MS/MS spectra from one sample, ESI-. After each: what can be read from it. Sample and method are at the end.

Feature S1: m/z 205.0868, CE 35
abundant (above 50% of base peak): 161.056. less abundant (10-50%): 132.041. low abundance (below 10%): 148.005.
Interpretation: C12H13O3-; most likely C12H14O3 as [M-H]-. No structure assigned. Much of the strong signal is not assigned to this ion. Observed at 4040 s.

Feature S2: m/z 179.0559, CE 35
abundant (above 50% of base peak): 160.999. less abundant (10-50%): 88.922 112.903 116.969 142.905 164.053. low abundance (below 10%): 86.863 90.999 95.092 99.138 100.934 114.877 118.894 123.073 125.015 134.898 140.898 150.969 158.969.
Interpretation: Tentative composition C6H11O6-. Much of the strong signal is not assigned to this ion. The spectrum may be mixed. Observed at 4049 s.

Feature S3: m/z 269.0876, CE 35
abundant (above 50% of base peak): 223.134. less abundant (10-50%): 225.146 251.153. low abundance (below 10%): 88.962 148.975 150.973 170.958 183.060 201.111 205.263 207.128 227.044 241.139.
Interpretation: Tentative composition C9H17O9-. This ion alone may not settle the call. Much of the strong signal is not assigned to this ion. The spectrum may be mixed. Observed at 4065 s.

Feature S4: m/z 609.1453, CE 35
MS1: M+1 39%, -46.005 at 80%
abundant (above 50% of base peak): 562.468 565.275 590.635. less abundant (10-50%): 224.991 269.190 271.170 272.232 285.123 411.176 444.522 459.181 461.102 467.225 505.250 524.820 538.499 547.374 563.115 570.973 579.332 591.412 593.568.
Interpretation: Assigned ions: 271.170 C18H23O2-, 269.190 C19H25O-. Tentative composition C27H29O16-. Much of the strong signal is not assigned to this ion. Observed at 4067 s.

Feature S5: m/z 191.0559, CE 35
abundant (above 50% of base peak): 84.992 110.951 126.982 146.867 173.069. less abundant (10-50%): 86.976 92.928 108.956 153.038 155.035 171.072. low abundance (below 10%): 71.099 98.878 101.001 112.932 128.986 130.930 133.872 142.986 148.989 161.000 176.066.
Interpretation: Losses from the precursor: 2 H2O to 155.035. Tentative composition C7H11O6-. Much of the strong signal is not assigned to this ion. Observed at 4074 s.

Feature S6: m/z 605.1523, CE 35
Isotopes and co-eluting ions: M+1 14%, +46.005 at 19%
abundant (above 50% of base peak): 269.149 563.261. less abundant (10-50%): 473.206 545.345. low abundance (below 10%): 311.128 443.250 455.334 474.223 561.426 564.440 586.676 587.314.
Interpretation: Tentative composition C28H29O15-. This scan alone may not settle the call. Much of the strong signal is not assigned to this ion. Observed at 4085 s.

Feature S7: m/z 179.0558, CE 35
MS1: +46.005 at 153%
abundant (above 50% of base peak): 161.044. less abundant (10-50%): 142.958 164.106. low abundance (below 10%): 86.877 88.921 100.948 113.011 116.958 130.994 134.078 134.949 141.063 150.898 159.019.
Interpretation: C6H11O6-; most likely C6H12O6 as [M-H]-. No structure assigned. Observed at 4089 s.

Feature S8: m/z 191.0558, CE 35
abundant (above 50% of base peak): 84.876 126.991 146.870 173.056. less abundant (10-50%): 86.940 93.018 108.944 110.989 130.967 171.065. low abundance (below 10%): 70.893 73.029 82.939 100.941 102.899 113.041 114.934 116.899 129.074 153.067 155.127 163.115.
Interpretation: Tentative composition C7H11O6-. Much of the strong signal is not assigned to this ion. Observed at 4098 s.

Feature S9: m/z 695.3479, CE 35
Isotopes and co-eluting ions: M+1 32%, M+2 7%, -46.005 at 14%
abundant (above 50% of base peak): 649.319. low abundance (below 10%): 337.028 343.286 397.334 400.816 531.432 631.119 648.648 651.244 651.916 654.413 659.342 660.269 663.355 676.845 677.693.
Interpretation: Tentative composition C32H55O16-. This scan alone may not settle the call. Much of the strong signal is not assigned to this ion. Observed at 4117 s.

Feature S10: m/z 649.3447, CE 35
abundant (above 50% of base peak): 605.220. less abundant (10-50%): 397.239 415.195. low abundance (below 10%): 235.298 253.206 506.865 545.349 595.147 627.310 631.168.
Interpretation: Tentative composition C31H53O14-. This ion alone may not settle the call. Much of the strong signal is not assigned to this ion. The spectrum may be mixed. Observed at 4119 s.

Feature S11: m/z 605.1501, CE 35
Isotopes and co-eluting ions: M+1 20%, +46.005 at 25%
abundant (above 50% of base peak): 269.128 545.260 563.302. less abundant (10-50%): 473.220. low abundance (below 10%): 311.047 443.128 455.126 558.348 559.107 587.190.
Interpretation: Tentative composition C28H29O15-. This scan alone may not settle the call. Much of the strong signal is not assigned to this ion. Observed at 4124 s.

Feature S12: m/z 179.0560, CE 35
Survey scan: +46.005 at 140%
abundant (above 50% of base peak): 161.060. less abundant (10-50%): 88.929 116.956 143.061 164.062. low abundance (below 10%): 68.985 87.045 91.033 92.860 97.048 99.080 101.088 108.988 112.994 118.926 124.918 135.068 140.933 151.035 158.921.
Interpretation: Tentative composition C6H11O6-. Much of the strong signal is not assigned to this ion. Observed at 4128 s.

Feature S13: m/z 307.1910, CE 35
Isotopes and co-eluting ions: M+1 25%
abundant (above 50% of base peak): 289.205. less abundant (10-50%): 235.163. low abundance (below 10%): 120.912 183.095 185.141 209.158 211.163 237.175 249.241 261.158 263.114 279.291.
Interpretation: Tentative composition C18H27O4-. Much of the strong signal is not assigned to this ion. Observed at 4146 s.

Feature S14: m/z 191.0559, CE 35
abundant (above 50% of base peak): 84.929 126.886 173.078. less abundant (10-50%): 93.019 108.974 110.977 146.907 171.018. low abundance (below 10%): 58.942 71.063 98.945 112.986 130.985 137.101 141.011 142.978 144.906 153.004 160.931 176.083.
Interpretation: Tentative composition C7H11O6-. Much of the strong signal is not assigned to this ion. Observed at 4152 s.

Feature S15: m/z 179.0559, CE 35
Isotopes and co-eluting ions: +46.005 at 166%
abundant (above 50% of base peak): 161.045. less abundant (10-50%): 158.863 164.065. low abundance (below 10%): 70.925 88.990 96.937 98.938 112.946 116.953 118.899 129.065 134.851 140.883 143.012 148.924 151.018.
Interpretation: Losses from the precursor: H2O to 161.045. C6H11O6-; most likely C6H12O6 as [M-H]-. No structure assigned. Observed at 4162 s.
Structure candidates for C6H12O6 [M-H]-, most likely first: 0.17 3-deoxy-arabino-hexonic acid, O=C(O)C(O)CC(O)C(O)CO | 0.04 2-deoxy-gluconic acid, O=C(O)CC(O)C(O)C(O)CO | 0.79 not listed

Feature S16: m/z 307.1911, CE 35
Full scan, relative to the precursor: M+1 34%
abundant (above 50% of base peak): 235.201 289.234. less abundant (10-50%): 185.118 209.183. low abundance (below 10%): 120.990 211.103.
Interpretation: Tentative composition C18H27O4-. This scan alone may not settle the call. Much of the strong signal is not assigned to this ion. Observed at 4183 s.

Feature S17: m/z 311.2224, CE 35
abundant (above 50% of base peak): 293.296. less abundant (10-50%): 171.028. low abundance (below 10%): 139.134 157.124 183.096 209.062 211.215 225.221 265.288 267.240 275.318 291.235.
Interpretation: Tentative composition C18H31O4-. Much of the strong signal is not assigned to this ion. Observed at 4183 s.

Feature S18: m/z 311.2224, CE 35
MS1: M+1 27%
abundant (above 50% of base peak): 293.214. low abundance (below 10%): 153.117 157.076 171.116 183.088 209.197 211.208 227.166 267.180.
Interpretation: C18H31O4-; most likely C18H32O4 as [M-H]-. No structure assigned. Observed at 4219 s.

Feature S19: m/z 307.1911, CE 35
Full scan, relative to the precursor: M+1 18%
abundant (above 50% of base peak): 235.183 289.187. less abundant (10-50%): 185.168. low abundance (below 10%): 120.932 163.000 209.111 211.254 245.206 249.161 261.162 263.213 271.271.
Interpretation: Tentative composition C18H27O4-. This scan alone may not settle the call. Much of the strong signal is not assigned to this ion. Observed at 4220 s.

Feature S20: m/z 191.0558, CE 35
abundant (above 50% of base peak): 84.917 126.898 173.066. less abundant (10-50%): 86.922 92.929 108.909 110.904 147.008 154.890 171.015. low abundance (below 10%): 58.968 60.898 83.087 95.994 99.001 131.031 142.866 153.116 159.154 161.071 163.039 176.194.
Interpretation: Tentative composition C7H11O6-. Much of the strong signal is not assigned to this ion. Observed at 4241 s.

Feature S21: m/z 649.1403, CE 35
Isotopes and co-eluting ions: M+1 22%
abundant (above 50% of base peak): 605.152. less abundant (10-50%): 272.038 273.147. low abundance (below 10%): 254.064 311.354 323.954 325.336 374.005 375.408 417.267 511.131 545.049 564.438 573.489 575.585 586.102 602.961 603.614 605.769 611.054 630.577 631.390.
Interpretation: Losses from the precursor: CO2 to 605.152. Formula candidates: C22H34O20P- (50% of fragment height). Observed at 4245 s.

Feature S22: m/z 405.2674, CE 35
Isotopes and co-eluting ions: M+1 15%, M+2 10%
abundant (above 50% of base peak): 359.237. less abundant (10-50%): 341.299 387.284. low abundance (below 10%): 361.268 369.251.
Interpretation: Formula candidates: C24H38ClN2O- (51% of fragment height). Observed at 4248 s.

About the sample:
Listed for the study as a whole: Petroselinum crispum, blank sample
MS platform: LTQ-FT (Thermo Fisher Scientific)
Run details: treatment: cultivation shelf grown; organism: Petroselinum crispum; cultivar: Paramount; tissue: shoot
Data set: LC-MS analysis of parsley
